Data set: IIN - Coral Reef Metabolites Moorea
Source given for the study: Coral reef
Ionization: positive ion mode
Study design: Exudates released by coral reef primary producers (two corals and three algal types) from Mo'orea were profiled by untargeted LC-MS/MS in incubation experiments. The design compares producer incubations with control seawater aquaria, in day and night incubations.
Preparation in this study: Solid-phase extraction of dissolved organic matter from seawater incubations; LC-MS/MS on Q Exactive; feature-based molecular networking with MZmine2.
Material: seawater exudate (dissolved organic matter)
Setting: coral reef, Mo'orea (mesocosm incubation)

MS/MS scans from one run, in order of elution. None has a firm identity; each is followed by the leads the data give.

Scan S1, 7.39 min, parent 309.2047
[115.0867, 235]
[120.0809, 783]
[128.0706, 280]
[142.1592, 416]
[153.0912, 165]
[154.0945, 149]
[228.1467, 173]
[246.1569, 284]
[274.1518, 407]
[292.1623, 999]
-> Fragments with one fitting formula: 142.1592 C9H20N+, 120.0809 C8H10N+, 115.0867 C5H11N2O+. Possible markers: 120.0809 (phenylalanine immonium).

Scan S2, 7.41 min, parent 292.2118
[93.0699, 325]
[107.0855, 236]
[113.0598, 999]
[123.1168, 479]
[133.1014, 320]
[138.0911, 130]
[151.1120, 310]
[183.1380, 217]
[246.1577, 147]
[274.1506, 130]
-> Ion C14H30NO5+, likely [M+NH4]+ of C14H26O5; structure open.
Annotated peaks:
- 183.1380 C11H19O2+
- 151.1120 C10H15O+
- 133.1014 C10H13+
- 123.1168 C9H15+
- 113.0598 C6H9O2+
- 107.0855 C8H11+
- 93.0699 C7H9+

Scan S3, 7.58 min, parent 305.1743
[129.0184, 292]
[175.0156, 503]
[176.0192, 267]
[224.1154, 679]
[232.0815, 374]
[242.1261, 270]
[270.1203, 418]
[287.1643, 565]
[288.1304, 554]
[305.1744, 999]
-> Composition C18H25O4+; not identified further.
Annotated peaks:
- 305.1744 C18H25O4+ precursor
- 287.1643 C18H23O3+ (H2O lost)
- 129.0184 C5H5O4+

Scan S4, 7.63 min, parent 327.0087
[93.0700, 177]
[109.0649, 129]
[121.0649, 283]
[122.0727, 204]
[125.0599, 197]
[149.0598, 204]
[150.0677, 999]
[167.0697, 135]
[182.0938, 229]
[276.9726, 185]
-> Ranked ion formulas (unconfirmed): C11H12BrN4O3+ (78% of fragment height). Fragments with one fitting formula: 125.0599 C7H9O2+, 121.0649 C8H9O+, 109.0649 C7H9O+, 93.0700 C7H9+.

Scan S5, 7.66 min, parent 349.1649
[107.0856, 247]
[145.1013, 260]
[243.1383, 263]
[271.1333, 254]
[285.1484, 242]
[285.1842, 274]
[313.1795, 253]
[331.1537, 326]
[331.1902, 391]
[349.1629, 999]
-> Ion C19H25O6+, likely [M+H]+ of C19H24O6; structure open.
Annotated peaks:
- 349.1629 C19H25O6+ precursor
- 331.1537 C19H23O5+ (H2O lost)
- 285.1484 C18H21O3+ (CH2O2 + H2O lost)
- 271.1333 C17H19O3+ (C2H6O3 lost)
- 243.1383 C16H19O2+
- 145.1013 C11H13+
- 107.0856 C8H11+

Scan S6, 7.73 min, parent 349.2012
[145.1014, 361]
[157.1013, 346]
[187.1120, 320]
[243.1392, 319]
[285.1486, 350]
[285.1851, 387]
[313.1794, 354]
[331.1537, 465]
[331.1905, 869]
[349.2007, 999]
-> Ion C20H29O5+, likely [M+H]+ of C20H28O5; structure open.
Annotated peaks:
- 349.2007 C20H29O5+ precursor
- 331.1905 C20H27O4+ (H2O lost)
- 313.1794 C20H25O3+ (2 H2O lost)
- 285.1851 C19H25O2+ (CH2O2 + H2O lost)
- 285.1486 C18H21O3+ (C2H8O2 lost)
- 243.1392 C16H19O2+
- 187.1120 C13H15O+
- 157.1013 C12H13+
- 145.1014 C11H13+

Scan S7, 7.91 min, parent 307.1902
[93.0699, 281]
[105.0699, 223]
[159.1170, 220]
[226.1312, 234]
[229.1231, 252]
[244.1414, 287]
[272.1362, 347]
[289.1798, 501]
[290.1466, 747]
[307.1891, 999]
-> Composition C18H27O4+; not identified further. This ion alone may not settle the call.
Annotated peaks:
- 307.1891 C18H27O4+ precursor
- 289.1798 C18H25O3+ (H2O lost)
- 229.1231 C15H17O2+ (C3H10O2 lost)
- 159.1170 C12H15+
- 105.0699 C8H9+
- 93.0699 C7H9+

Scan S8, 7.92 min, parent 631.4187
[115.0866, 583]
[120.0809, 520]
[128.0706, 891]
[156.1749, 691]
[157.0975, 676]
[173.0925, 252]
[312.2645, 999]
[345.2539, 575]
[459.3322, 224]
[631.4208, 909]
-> Ion C33H55N6O6+, likely [M+H]+ of C33H54N6O6; structure open.
Annotated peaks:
- 631.4208 C33H55N6O6+ precursor
- 459.3322 C26H43N4O3+
- 345.2539 C21H33N2O2+
- 312.2645 C17H34N3O2+
- 173.0925 C7H13N2O3+
- 157.0975 C7H13N2O2+
- 156.1749 C10H22N+
- 128.0706 C6H10NO2+
- 120.0809 C8H10N+
- 115.0866 C5H11N2O+

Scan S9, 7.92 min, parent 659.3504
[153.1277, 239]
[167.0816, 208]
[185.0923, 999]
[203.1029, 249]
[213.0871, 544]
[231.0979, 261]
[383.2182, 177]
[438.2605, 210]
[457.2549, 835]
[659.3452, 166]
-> Fragments with one fitting formula: 167.0816 C8H11N2O2+, 153.1277 C10H17O+.

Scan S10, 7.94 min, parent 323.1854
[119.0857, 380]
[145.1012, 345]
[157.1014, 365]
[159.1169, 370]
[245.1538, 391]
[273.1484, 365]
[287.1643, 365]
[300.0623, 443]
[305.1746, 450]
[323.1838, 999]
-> Ion C18H27O5+, likely [M+H]+ of C18H26O5; structure open.
Annotated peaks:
- 323.1838 C18H27O5+ precursor
- 305.1746 C18H25O4+ (H2O lost)
- 287.1643 C18H23O3+ (2 H2O lost)
- 273.1484 C17H21O3+ (CH6O2 lost)
- 245.1538 C16H21O2+ (C2H6O3 lost)
- 159.1169 C12H15+
- 157.1014 C12H13+
- 145.1012 C11H13+
- 119.0857 C9H11+

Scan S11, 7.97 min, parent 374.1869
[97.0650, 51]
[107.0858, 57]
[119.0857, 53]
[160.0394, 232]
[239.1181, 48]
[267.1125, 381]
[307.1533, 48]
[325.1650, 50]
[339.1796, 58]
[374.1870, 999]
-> Ranked ion formulas (unconfirmed): C23H24N3O2+ (74% of fragment height). Fragments with one fitting formula: 119.0857 C9H11+, 107.0858 C8H11+, 97.0650 C6H9O+.

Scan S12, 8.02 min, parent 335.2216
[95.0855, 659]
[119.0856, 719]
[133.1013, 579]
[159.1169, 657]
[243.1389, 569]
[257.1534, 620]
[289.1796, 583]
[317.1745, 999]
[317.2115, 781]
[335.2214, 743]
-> Composition C20H31O4+; not identified further.
Annotated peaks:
- 335.2214 C20H31O4+ precursor
- 317.2115 C20H29O3+ (H2O lost)
- 289.1796 C18H25O3+ (C2H6O lost)
- 257.1534 C17H21O2+ (C3H10O2 lost)
- 159.1169 C12H15+
- 133.1013 C10H13+
- 119.0856 C9H11+
- 95.0855 C7H11+

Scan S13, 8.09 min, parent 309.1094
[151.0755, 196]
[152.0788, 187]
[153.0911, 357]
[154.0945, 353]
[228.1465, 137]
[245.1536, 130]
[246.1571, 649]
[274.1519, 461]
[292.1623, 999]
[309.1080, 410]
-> Composition C17H18NaO4+; not identified further. This ion alone may not settle the call. Some main peaks are unassigned, so the spectrum may be mixed.

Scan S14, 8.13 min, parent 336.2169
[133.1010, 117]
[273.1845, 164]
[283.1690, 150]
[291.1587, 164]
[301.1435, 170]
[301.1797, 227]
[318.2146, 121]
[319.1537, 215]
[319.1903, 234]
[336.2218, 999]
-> Losses from the precursor: NH3 to 319.1903, H2O + NH3 to 301.1797, C2H7N to 291.1587. Fragments with one fitting formula: 133.1010 C10H13+.

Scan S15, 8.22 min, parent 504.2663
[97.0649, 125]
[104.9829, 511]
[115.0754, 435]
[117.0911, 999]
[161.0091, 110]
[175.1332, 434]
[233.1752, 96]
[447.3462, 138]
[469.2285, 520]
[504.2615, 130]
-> Best ion formula, uncertain: C21H46NO8S2+.
Annotated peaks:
- 504.2615 C21H46NO8S2+ precursor
- 469.2285 C21H41O7S2+ (H2O + NH3 lost)
- 233.1752 C12H25O4+
- 175.1332 C9H19O3+
- 117.0911 C6H13O2+
- 115.0754 C6H11O2+
- 97.0649 C6H9O+
